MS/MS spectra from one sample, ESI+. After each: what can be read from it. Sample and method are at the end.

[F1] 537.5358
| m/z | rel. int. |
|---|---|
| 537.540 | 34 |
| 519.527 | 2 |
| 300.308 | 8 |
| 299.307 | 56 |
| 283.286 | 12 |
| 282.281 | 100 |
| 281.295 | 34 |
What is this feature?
Ion formula C34H69N2O2+; adduct and structure open. Retention time: 8.6 min.

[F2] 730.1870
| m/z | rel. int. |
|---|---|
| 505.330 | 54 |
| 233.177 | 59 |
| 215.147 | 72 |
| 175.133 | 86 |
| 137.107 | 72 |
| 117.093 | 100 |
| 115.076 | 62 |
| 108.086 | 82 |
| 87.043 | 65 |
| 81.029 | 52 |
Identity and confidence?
Low-mass fragments fit 137.107 C8H13N2+. Retention time: 8.6 min.

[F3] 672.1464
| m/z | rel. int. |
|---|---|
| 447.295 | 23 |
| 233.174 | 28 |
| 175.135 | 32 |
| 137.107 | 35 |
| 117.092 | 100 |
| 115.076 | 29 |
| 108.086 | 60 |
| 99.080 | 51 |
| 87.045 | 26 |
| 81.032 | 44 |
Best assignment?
Low-mass fragments fit 117.092 C6H13O2+, 99.080 C6H11O+. Retention time: 8.5 min.

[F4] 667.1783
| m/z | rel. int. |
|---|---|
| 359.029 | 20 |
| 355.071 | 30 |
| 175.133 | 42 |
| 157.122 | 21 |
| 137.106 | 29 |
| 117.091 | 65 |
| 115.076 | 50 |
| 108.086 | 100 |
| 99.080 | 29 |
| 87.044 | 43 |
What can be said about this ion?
Reads as siloxane background ion. This scan alone may not settle the call. (p = 0.93). Retention time: 8.5 min.

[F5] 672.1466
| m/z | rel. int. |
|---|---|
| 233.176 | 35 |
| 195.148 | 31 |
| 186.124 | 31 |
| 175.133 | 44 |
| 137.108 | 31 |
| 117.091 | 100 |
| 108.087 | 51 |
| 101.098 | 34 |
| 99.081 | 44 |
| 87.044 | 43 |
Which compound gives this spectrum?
Low-mass fragments fit 137.108 C8H13N2+, 117.091 C6H13O2+, 99.081 C6H11O+, 87.044 C4H7O2+. Retention time: 8.6 min.

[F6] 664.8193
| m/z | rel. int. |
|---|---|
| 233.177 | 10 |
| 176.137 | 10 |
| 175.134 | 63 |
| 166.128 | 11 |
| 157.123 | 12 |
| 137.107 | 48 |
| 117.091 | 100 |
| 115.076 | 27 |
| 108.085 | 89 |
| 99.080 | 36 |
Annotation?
Low-mass fragments fit 157.123 C9H17O2+, 137.107 C8H13N2+, 117.091 C6H13O2+. Retention time: 8.6 min.

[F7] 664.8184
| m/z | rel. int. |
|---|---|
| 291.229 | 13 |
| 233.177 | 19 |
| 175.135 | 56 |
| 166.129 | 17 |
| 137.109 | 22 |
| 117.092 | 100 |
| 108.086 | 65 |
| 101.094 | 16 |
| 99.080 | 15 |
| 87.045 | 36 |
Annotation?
Low-mass fragments fit 117.092 C6H13O2+, 87.045 C4H7O2+. Retention time: 8.6 min.

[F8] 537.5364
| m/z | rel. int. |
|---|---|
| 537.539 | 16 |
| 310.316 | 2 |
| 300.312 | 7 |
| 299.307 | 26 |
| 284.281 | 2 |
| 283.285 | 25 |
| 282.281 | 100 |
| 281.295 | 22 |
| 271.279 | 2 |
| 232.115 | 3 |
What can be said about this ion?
[M+H]+ of C34H68N2O2; a weak lead is N-[2-(hexadecanoylamino)ethyl]hexadecanamide, CCCCCCCCCCCCCCCC(=O)NCCNC(=O)CCCCCCCCCCCCCCC or something close to it. Likely class: Fatty Acyls. This scan alone may not settle the call. (p = 0.62). Retention time: 8.5 min.
Candidates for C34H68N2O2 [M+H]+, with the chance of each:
- 0.62 N-[2-(hexadecanoylamino)ethyl]hexadecanamide, CCCCCCCCCCCCCCCC(=O)NCCNC(=O)CCCCCCCCCCCCCCC
- 0.38 none of these
Peak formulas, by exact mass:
- 537.539 precursor
- 299.307 C18H39N2O+
- 282.281 C18H36NO+
- 281.295 C18H37N2+

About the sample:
Source: Homo sapiens
Acquired on: maXis
Cesarean delivery: No
Extract: 90% ethanol
Treatment: antibiotic use: Never
Material: stool
Clinical group: rotavirus vaccine responder
Data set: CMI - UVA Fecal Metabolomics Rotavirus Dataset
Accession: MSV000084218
